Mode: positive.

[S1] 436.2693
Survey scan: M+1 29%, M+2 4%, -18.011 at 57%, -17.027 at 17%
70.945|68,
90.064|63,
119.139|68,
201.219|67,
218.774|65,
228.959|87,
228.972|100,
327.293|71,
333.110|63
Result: Ion formula probably C24H38NO6+. A better scan would help confirm this. Much of the strong signal is not assigned to this ion. Retention 16.8 min. Collision energy 23.

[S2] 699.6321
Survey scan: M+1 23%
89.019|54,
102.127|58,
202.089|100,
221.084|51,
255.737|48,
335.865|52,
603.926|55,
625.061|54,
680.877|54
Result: Ion formula probably C42H84NO6+. What was isolated is the M+1 isotope of that ion. Retention 16.9 min. Collision energy 23.

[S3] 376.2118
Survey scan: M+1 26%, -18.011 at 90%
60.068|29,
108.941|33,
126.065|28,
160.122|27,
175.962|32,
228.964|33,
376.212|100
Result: Ion formula probably C21H30NO5+. A better scan would help confirm this. Much of the strong signal is not assigned to this ion. Retention 16.8 min. Collision energy 23.

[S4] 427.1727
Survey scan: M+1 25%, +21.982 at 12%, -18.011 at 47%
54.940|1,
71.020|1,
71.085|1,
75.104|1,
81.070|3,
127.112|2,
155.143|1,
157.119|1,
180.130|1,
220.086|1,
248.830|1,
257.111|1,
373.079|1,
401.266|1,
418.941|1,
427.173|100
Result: Ion formula probably C22H28NaO7+. Another ion of the same compound would help confirm this. Retention 16.8 min. Collision energy 23.

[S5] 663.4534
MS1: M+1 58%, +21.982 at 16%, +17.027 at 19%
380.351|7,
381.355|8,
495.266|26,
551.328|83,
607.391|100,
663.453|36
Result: [M+H]+ of C42H63O4P, probably Tris(2,4-di-tert-butylphenyl)phosphate, CC(C)(C)c1ccc(OP(=O)(Oc2ccc(C(C)(C)C)cc2C(C)(C)C)Oc2ccc(C(C)(C)C)cc2C(C)(C)C)c(C(C)(C)C)c1. (p = 0.78). Retention 16.8 min. Collision energy 23.
Fragment ions: 663.453 C42H64O4P+ (precursor); 607.391 C38H56O4P+ loss of C4H8; 551.328 C34H48O4P+; 495.266 C30H40O4P+
Chance of each structure for C42H63O4P [M+H]+: Tris(2,4-di-tert-butylphenyl)phosphate, CC(C)(C)c1ccc(OP(=O)(Oc2ccc(C(C)(C)C)cc2C(C)(C)C)Oc2ccc(C(C)(C)C)cc2C(C)(C)C)c(C(C)(C)C)c1: 78%; other: 22%

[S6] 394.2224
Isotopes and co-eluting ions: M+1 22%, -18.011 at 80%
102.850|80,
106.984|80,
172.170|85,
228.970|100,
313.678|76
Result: Ion formula probably C21H32NO6+. A better scan would help confirm this. Retention 16.8 min. Collision energy 23.

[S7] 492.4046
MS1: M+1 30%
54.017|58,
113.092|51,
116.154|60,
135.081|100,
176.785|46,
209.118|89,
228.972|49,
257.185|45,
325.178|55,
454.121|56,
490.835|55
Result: Ion formula probably C30H54NO4+. Much of the strong signal is not assigned to this ion. Retention 16.8 min. Collision energy 23.

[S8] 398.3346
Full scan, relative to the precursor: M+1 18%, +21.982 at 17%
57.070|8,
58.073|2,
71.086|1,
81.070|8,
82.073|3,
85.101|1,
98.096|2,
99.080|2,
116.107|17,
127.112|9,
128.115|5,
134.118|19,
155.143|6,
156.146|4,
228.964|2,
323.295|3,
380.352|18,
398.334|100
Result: Ion formula C24H45O4+; adduct and structure open. What was isolated is the M+1 isotope of that ion. Retention 16.8 min. Collision energy 23.

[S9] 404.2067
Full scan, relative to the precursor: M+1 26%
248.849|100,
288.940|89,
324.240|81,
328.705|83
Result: Ion formula probably C22H30NO6+. A better scan would help confirm this. Much of the strong signal is not assigned to this ion. Retention 16.8 min. Collision energy 23.

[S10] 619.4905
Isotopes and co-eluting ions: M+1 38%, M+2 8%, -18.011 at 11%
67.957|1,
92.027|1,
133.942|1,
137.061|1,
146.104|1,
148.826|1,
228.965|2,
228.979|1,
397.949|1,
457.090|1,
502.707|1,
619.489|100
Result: Ion formula probably C36H68NaO6+. Another ion of the same compound would help confirm this. Retention 16.8 min. Collision energy 23.

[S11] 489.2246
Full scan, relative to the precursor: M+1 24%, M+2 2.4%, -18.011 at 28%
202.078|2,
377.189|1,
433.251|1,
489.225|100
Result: Ion formula probably C30H33O6+. Possibly formed in the source. (p = 0.55). Retention 17.0 min. Collision energy 23.
Fragment ions: 489.225 C30H33O6+ (precursor); 377.189 C28H25O+; 202.078 C16H10+•

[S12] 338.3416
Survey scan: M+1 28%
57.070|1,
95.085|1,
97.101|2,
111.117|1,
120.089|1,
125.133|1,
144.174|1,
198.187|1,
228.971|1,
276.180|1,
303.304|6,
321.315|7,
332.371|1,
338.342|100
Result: A weak lead: FA 22:1 amide, C22H43NO, [M+H]+. (p = 0.67). Retention 16.9 min. Collision energy 23.
Fragment ions: 338.342 C22H44NO+ (precursor); 321.315 C22H41O+ loss of NH3; 303.304 C22H39+ loss of H2O + NH3; 144.174 C9H22N+; 125.133 C9H17+; 111.117 C8H15+; 97.101 C7H13+; 95.085 C7H11+; 57.070 C4H9+

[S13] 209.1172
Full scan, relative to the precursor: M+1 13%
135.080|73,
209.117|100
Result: C12H17O3+; most likely C12H16O3 as [M+H]+. No structure assigned. (p = 0.84). Retention 16.9 min. Collision energy 23.
Fragment ions: 209.117 C12H17O3+ (precursor); 135.080 C9H11O+ loss of C3H6O2

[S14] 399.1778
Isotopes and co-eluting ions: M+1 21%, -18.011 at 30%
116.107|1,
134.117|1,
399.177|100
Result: Ion formula probably C21H28NaO6+. Another ion of the same compound would help confirm this. Retention 16.9 min. Collision energy 23.

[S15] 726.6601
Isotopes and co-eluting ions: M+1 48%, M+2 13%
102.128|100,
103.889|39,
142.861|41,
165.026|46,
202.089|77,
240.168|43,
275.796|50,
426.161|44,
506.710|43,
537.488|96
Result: Ion formula C44H88NO6+; adduct and structure open. Retention 16.9 min. Collision energy 23.

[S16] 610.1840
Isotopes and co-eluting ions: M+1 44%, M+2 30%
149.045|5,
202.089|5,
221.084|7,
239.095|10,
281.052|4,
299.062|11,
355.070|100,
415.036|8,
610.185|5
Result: Likely siloxane background ion. (p = 0.95). Retention 16.8 min. Collision energy 23.

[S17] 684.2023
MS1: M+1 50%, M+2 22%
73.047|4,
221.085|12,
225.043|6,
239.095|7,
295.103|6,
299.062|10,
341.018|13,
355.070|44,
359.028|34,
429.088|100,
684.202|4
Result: Likely siloxane background ion. (p = 0.95). Retention 16.8 min. Collision energy 23.

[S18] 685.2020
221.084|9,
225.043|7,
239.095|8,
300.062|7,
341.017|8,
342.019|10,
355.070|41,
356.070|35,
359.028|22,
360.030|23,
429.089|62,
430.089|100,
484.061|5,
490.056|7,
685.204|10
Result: Likely siloxane background ion. (p = 0.95) The spectrum may be mixed. Retention 16.9 min. Collision energy 23.

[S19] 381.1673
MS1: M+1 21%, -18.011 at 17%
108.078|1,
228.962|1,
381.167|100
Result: Ion formula probably C21H26NaO5+. Another ion of the same compound would help confirm this. Retention 16.8 min. Collision energy 23.

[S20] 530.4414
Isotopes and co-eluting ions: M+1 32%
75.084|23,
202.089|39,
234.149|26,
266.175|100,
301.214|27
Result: Ion formula probably C30H60NO6+. (p = 0.51). Retention 16.9 min. Collision energy 23.
Fragment ions: 266.175 C15H24NO3+; 234.149 C14H20NO2+

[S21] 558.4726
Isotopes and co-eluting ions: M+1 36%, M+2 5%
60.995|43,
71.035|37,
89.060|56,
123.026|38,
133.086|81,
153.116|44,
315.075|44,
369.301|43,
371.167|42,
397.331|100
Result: Ion formula probably C32H64NO6+. (p = 0.74). Retention 16.9 min. Collision energy 23.
Fragment ions: 397.331 C24H45O4+

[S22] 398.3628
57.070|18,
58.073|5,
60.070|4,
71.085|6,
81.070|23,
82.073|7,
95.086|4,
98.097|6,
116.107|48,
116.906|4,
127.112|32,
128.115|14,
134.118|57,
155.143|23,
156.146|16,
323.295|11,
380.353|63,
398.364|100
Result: A weak lead: FA 18:1 amide of diisopropanolamine, C24H47NO3, [M+H]+. (p = 0.58) The spectrum may be mixed. Retention 16.9 min. Collision energy 23.
Fragment ions: 398.364 C24H48NO3+ (precursor); 380.353 C24H46NO2+ loss of H2O; 323.295 C21H39O2+ loss of C3H9NO; 155.143 C10H19O+; 134.118 C6H16NO2+; 127.112 C8H15O+; 116.107 C6H14NO+; 98.097 C6H12N+; 95.086 C7H11+; 81.070 C6H9+; 71.085 C5H11+; 57.070 C4H9+

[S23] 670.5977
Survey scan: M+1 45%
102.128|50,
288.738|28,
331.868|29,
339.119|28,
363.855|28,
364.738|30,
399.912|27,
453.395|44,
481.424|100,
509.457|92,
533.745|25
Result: Ion formula probably C40H80NO6+. Likely class: Glycerolipids. (p = 0.85). Retention 16.8 min. Collision energy 23.
Fragment ions: 509.457 C32H61O4+; 481.424 C30H57O4+; 453.395 C28H53O4+

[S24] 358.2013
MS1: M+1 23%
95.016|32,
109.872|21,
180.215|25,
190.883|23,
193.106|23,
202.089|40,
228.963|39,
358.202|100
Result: Ion formula probably C21H28NO4+. A better scan would help confirm this. Retention 16.9 min. Collision energy 23.

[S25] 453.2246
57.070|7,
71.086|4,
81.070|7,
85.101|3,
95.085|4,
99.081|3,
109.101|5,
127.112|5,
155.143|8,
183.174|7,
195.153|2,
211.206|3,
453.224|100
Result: Ion formula probably C25H34NaO6+. A better scan would help confirm this. (p = 0.70) The spectrum may be mixed. Retention 16.8 min. Collision energy 23.
Fragment ions: 453.224 C25H34NaO6+ (precursor); 211.206 C14H27O+; 183.174 C12H23O+; 155.143 C10H19O+; 127.112 C8H15O+; 109.101 C8H13+; 99.081 C6H11O+; 95.085 C7H11+; 85.101 C6H13+; 81.070 C6H9+; 71.086 C5H11+; 57.070 C4H9+

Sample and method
Sample origin: Homo sapiens
Acquired on: Thermo Orbitrap Exploris 240
Preparation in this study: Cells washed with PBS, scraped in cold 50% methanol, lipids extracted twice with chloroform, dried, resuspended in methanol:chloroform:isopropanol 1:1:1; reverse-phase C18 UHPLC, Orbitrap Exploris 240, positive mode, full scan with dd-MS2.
Time: 48 hours post infection
Treatment: mock infection
Material: cultured fibroblast cells
Strain: HFF-hTERT fibroblasts
Dataset: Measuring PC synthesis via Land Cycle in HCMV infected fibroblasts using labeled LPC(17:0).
